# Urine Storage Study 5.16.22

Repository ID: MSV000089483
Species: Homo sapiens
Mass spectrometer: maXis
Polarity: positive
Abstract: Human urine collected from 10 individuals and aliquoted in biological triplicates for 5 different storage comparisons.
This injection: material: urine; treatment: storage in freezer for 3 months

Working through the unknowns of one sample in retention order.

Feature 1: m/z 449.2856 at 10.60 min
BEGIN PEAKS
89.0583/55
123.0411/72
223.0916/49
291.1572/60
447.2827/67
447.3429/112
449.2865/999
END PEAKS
Composition C24H42NaO6+; not identified further. Another ion of the same compound would help confirm this.

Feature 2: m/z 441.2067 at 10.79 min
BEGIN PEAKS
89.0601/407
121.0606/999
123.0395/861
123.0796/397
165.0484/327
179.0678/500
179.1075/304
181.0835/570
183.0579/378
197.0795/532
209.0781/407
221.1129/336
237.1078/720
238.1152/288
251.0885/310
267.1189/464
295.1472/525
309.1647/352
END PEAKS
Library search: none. Formula: undetermined. Mass differences fit C5H8O4 to 309.1647, C6H10O4 to 295.1472. By mass alone: 89.0601 C4H9O2+. Possible markers: 89.0601 (polyethylene glycol unit).

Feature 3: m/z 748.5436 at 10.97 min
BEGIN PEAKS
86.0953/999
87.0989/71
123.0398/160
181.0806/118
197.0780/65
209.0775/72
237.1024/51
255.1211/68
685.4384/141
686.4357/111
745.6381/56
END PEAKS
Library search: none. Ranked ion formulas (unconfirmed): C38H80NNaO9P+ 0.17. By mass alone: 86.0953 C5H12N+. Possible markers: 86.0953 (leucine or isoleucine immonium).
